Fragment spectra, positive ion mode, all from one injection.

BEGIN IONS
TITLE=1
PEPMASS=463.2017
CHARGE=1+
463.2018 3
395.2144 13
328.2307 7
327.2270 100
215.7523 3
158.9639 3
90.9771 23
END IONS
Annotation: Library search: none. No confident formula. Eluted at 10.6 min. Collision energy 40.

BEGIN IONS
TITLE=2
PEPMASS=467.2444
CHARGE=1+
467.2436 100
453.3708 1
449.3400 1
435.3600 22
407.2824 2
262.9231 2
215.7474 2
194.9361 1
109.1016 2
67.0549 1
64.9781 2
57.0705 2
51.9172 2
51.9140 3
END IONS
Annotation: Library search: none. No confident formula. Low-mass fragments fit 109.1016 C8H13+, 67.0549 C5H7+, 57.0705 C4H9+. Eluted at 10.6 min. Collision energy 40.

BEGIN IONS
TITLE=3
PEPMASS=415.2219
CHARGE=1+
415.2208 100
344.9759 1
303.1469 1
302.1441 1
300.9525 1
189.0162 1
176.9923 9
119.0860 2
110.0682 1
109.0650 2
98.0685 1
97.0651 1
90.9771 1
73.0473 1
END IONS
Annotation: [M+Na]+ of C19H37O6P; probably CPA(16:0/0:0), CCCCCCCCCCCCCCCC(=O)OCC1COP(=O)(O)O1 or a near isomer. A better scan would help confirm this. Eluted at 10.6 min. Collision energy 40.
Peak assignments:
97.0651 C6H9O+
109.0650 C7H9O+
119.0860 C9H11+
176.9923 C3H7NaO5P+
415.2208 C19H37NaO6P+ precursor
Candidates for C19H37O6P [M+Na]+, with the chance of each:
CPA(16:0/0:0), CCCCCCCCCCCCCCCC(=O)OCC1COP(=O)(O)O1 0.79
something else 0.21

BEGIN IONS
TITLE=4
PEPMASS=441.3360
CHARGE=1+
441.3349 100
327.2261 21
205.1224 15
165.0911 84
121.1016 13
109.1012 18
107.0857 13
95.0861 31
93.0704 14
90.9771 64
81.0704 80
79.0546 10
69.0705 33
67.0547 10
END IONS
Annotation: C29H45O3+; most likely C29H44O3 as [M+H]+. No structure assigned. Class: Prenol lipids. Eluted at 10.6 min. Collision energy 40.
Peak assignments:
67.0547 C5H7+
69.0705 C5H9+
79.0546 C6H7+
81.0704 C6H9+
93.0704 C7H9+
95.0861 C7H11+
107.0857 C8H11+
109.1012 C8H13+
121.1016 C9H13+
165.0911 C10H13O2+
205.1224 C13H17O2+
441.3349 C29H45O3+ precursor
Candidates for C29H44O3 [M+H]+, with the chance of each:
Vatiquinone, CC(C)=CCCC(C)=CCCC(C)=CCCC(C)(O)CCC1=C(C)C(=O)C(C)=C(C)C1=O 0.41
13'-hydroxy-alpha-tocotrienol, CC(=CCCC(C)=CCCC(C)=CCCC1(C)CCc2c(C)c(O)c(C)c(C)c2O1)CO 0.13
CC(C)=CCCC(C)=CCCC(C)=CCCC1(C)CCc2c(CO)c(O)c(C)c(C)c2O1 0.06
something else 0.40

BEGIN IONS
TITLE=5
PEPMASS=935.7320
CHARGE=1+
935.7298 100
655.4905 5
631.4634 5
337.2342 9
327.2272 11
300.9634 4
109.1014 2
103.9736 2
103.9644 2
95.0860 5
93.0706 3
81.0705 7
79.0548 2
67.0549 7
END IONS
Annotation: Ion formula probably C57H100NaO8+. Eluted at 10.6 min. Collision energy 40.
Peak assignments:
67.0549 C5H7+
79.0548 C6H7+
81.0705 C6H9+
93.0706 C7H9+
95.0860 C7H11+
109.1014 C8H13+
655.4905 C39H68NaO6+
935.7298 C57H100NaO8+ precursor

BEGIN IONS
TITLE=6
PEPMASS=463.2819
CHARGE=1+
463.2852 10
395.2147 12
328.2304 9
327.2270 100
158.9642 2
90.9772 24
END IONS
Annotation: Ion formula probably C28H40NaO4+. This ion alone may not settle the call. The spectrum may be mixed. Eluted at 10.6 min. Collision energy 40.

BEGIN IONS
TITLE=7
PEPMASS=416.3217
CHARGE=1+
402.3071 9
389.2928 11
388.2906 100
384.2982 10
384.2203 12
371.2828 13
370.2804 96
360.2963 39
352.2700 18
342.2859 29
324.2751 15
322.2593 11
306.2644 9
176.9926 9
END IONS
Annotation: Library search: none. No confident formula. Precursor loses C2H4 to 388.2906, C2H6O to 370.2804. Eluted at 10.5 min. Collision energy 40.

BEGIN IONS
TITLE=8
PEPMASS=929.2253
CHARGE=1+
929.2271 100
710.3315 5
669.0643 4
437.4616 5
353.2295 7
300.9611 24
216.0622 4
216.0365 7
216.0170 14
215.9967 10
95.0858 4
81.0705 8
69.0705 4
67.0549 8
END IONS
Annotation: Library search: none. No confident formula. Low-mass fragments fit 95.0858 C7H11+, 81.0705 C6H9+, 69.0705 C5H9+, 67.0549 C5H7+. Eluted at 10.6 min. Collision energy 40.

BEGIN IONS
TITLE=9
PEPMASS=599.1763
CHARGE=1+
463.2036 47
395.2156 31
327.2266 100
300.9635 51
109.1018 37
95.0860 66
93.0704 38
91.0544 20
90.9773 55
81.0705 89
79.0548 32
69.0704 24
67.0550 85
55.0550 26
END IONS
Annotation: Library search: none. No confident formula. Low-mass fragments fit 109.1018 C8H13+, 95.0860 C7H11+, 93.0704 C7H9+, 91.0544 C7H7+, 81.0705 C6H9+, 79.0548 C6H7+, 69.0704 C5H9+, 67.0550 C5H7+, 55.0550 C4H7+. Possible markers: 91.0544 (benzyl or tropylium). Eluted at 10.6 min. Collision energy 40.

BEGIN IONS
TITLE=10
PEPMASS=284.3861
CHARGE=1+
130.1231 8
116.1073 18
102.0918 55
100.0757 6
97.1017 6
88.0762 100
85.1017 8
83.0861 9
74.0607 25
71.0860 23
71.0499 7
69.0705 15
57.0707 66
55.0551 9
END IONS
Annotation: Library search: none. No confident formula. Low-mass fragments fit 83.0861 C6H11+, 74.0607 C3H8NO+, 71.0860 C5H11+, 71.0499 C4H7O+, 69.0705 C5H9+, 57.0707 C4H9+. The spectrum may be mixed. Eluted at 10.5 min. Collision energy 40.

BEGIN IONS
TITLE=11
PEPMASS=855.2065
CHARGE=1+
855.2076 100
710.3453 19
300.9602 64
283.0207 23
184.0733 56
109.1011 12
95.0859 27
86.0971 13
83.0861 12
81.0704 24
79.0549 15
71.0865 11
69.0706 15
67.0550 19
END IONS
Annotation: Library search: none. No confident formula. Low-mass fragments fit 109.1011 C8H13+, 95.0859 C7H11+, 86.0971 C5H12N+, 83.0861 C6H11+, 81.0704 C6H9+, 79.0549 C6H7+, 69.0706 C5H9+, 67.0550 C5H7+. Eluted at 10.6 min. Collision energy 40.

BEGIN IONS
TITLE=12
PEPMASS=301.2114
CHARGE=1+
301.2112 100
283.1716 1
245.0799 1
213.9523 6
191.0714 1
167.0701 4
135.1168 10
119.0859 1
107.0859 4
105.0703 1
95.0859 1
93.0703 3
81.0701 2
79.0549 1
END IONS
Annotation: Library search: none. No confident formula. Low-mass fragments fit 135.1168 C10H15+, 107.0859 C8H11+, 95.0859 C7H11+, 93.0703 C7H9+, 81.0701 C6H9+, 79.0549 C6H7+. The spectrum may be mixed. Eluted at 10.5 min. Collision energy 40.

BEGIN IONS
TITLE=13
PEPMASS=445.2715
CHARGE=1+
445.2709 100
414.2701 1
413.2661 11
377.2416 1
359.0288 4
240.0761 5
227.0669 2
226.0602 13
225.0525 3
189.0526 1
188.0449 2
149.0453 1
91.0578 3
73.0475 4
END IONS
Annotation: C28H38NaO3+; most likely C28H38O3 as [M+Na]+. No structure assigned. Eluted at 10.6 min. Collision energy 40.

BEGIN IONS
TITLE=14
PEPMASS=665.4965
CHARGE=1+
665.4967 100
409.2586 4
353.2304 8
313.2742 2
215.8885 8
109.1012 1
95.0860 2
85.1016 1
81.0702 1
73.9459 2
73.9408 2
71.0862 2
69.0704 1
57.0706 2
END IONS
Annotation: Ion formula probably C37H70NaO8+. The call may need more than this one scan. Eluted at 10.6 min. Collision energy 40.
Peak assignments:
57.0706 C4H9+
69.0704 C5H9+
71.0862 C5H11+
81.0702 C6H9+
85.1016 C6H13+
95.0860 C7H11+
109.1012 C8H13+
313.2742 C19H37O3+
353.2304 C18H34NaO5+
409.2586 C21H38NaO6+
665.4967 C37H70NaO8+ precursor

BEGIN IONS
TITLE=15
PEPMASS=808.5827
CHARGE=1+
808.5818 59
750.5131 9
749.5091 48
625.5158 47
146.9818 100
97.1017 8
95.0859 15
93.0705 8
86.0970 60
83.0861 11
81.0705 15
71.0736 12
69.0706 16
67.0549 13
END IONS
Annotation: Ion formula probably C44H84NNaO8P+. Class: Glycerophospholipids. Eluted at 10.6 min. Collision energy 40.
Peak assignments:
67.0549 C5H7+
69.0706 C5H9+
81.0705 C6H9+
83.0861 C6H11+
86.0970 C5H12N+
93.0705 C7H9+
95.0859 C7H11+
97.1017 C7H13+
146.9818 C2H5NaO4P+
749.5091 C41H75NaO8P+ (C3H9N lost)
808.5818 C44H84NNaO8P+ precursor

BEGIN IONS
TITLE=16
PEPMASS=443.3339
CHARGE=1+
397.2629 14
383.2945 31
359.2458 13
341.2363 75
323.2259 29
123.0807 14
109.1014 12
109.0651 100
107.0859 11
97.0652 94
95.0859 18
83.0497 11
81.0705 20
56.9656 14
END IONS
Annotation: Ion formula probably C29H45O3+. The selected precursor is its M+2 isotope peak. The spectrum may be mixed. Eluted at 10.6 min. Collision energy 40.

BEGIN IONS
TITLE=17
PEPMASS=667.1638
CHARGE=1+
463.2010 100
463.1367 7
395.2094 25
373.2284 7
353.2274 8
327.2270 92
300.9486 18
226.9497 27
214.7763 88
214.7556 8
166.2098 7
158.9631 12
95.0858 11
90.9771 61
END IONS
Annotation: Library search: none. No confident formula. Low-mass fragments fit 95.0858 C7H11+. Eluted at 10.6 min. Collision energy 40.

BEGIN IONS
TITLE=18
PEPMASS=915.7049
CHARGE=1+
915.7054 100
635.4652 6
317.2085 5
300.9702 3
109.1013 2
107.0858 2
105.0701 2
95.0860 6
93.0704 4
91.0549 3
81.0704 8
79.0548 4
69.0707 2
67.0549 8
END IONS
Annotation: C57H96NaO7+; most likely C57H96O7 as [M+Na]+. No structure assigned. Eluted at 10.6 min. Collision energy 40.
Peak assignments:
67.0549 C5H7+
69.0707 C5H9+
79.0548 C6H7+
81.0704 C6H9+
91.0549 C7H7+
93.0704 C7H9+
95.0860 C7H11+
105.0701 C8H9+
107.0858 C8H11+
109.1013 C8H13+
317.2085 C18H30NaO3+
635.4652 C39H64NaO5+
915.7054 C57H96NaO7+ precursor

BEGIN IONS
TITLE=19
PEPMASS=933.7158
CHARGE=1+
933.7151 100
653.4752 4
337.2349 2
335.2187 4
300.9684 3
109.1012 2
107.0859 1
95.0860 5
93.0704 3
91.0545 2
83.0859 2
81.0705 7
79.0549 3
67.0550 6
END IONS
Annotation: Ion formula probably C57H98NaO8+. Eluted at 10.7 min. Collision energy 40.
Peak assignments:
67.0550 C5H7+
79.0549 C6H7+
81.0705 C6H9+
83.0859 C6H11+
91.0545 C7H7+
93.0704 C7H9+
95.0860 C7H11+
107.0859 C8H11+
109.1012 C8H13+
337.2349 C18H34NaO4+
653.4752 C39H66NaO6+
933.7151 C57H98NaO8+ precursor

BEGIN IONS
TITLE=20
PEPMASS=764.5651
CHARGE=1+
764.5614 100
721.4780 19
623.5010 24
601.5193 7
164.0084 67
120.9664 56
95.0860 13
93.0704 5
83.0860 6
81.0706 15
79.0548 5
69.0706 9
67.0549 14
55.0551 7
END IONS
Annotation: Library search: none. No confident formula. Low-mass fragments fit 95.0860 C7H11+, 93.0704 C7H9+, 83.0860 C6H11+, 81.0706 C6H9+, 79.0548 C6H7+, 69.0706 C5H9+, 67.0549 C5H7+. The spectrum may be mixed. Eluted at 10.6 min. Collision energy 40.

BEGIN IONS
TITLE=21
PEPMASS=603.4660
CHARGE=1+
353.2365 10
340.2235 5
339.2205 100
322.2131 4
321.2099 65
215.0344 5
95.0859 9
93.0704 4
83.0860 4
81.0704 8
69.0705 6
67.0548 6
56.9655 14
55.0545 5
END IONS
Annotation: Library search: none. No confident formula. Low-mass fragments fit 95.0859 C7H11+, 81.0704 C6H9+, 69.0705 C5H9+, 67.0548 C5H7+, 55.0545 C4H7+. Eluted at 10.6 min. Collision energy 40.

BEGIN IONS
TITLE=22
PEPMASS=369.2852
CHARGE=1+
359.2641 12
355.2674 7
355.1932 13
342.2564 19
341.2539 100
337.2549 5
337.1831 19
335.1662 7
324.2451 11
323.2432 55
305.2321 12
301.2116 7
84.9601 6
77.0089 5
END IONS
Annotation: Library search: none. No confident formula. Precursor loses C2H4 to 341.2539, C2H6O to 323.2432. Eluted at 10.6 min. Collision energy 40.

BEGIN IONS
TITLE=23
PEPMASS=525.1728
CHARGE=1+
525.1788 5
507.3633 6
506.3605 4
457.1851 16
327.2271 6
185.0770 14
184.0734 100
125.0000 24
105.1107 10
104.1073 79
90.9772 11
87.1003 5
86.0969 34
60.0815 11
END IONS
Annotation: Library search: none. No confident formula. Low-mass fragments fit 104.1073 C5H14NO+, 86.0969 C5H12N+, 60.0815 C3H10N+. Possible markers: 104.1073 (choline). The spectrum may be mixed. Eluted at 10.6 min. Collision energy 40.

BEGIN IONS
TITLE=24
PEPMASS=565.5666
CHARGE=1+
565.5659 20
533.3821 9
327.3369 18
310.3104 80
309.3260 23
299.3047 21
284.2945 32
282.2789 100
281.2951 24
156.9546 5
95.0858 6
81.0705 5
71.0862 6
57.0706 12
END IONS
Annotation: Tentatively N-[2-(hexadecanoylamino)ethyl]octadecanamide, CCCCCCCCCCCCCCCCCC(=O)NCCNC(=O)CCCCCCCCCCCCCCC or a related isomer (C36H72N2O2, [M+H]+). Eluted at 10.6 min. Collision energy 40.
Peak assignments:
57.0706 C4H9+
71.0862 C5H11+
81.0705 C6H9+
95.0858 C7H11+
281.2951 C18H37N2+
282.2789 C18H36NO+
284.2945 C18H38NO+
309.3260 C20H41N2+
310.3104 C20H40NO+
327.3369 C20H43N2O+
565.5659 C36H73N2O2+ precursor
Candidates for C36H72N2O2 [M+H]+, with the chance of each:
N-[2-(hexadecanoylamino)ethyl]octadecanamide, CCCCCCCCCCCCCCCCCC(=O)NCCNC(=O)CCCCCCCCCCCCCCC 0.41
something else 0.59

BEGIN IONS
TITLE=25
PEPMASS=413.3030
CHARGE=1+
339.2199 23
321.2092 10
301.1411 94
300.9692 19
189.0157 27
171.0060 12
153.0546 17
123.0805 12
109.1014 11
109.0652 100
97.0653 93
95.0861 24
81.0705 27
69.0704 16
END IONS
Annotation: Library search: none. No confident formula. Low-mass fragments fit 123.0805 C8H11O+, 109.1014 C8H13+, 109.0652 C7H9O+, 97.0653 C6H9O+, 95.0861 C7H11+, 81.0705 C6H9+, 69.0704 C5H9+. The spectrum may be mixed. Eluted at 10.5 min. Collision energy 40.

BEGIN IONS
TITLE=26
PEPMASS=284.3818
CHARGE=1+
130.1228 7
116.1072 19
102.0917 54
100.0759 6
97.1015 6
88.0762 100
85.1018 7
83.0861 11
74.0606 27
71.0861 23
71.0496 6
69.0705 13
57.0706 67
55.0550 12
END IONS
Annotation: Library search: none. No confident formula. Low-mass fragments fit 83.0861 C6H11+, 74.0606 C3H8NO+, 71.0861 C5H11+, 71.0496 C4H7O+, 69.0705 C5H9+, 57.0706 C4H9+, 55.0550 C4H7+. The spectrum may be mixed. Eluted at 10.6 min. Collision energy 40.

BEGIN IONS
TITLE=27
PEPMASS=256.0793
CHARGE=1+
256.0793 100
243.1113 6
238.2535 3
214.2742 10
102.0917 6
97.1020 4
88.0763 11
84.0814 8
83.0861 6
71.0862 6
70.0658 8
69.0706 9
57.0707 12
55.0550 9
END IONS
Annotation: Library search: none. No confident formula. Low-mass fragments fit 102.0917 C5H12NO+, 88.0763 C4H10NO+, 84.0814 C5H10N+, 71.0862 C5H11+, 70.0658 C4H8N+, 69.0706 C5H9+, 57.0707 C4H9+, 55.0550 C4H7+. Possible markers: 84.0814 (lysine or pipecolate immonium), 70.0658 (proline immonium). The spectrum may be mixed. Eluted at 10.6 min. Collision energy 40.

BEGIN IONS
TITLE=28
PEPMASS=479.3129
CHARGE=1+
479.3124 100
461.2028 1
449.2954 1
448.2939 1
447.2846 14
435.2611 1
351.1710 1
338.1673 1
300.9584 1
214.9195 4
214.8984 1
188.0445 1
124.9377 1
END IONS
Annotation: Ion formula probably C24H48O7P+. This ion alone may not settle the call. Eluted at 10.5 min. Collision energy 40.

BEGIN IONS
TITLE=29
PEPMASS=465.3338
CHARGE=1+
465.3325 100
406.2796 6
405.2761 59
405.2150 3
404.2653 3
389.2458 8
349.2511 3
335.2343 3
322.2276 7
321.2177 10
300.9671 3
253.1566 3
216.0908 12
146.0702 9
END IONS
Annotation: C29H46NaO3+; most likely C29H46O3 as [M+Na]+. No structure assigned. Class: Steroids and steroid derivatives. This ion alone may not settle the call. Eluted at 10.5 min. Collision energy 40.
Peak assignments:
253.1566 C16H22NaO+
322.2276 C21H31NaO+•
335.2343 C22H32NaO+ (C7H14O2 lost)
349.2511 C23H34NaO+ (C6H12O2 lost)
405.2761 C26H38NaO2+ (C3H8O lost)
465.3325 C29H46NaO3+ precursor

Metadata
Organism or sample type: Triticum aestivum
Mass spectrometer: Thermo Q Exactive HF-X Orbitrap
Sample metadata: strain: Zhoumai 22; extract: 80% methanol; method: positive polarity, C18; material: grain; cultivar: ZM22; chromatography: Reversed phase; Thermo Hypersil GOLD C18 (100 x 2.1mm, 1.9um)
Project: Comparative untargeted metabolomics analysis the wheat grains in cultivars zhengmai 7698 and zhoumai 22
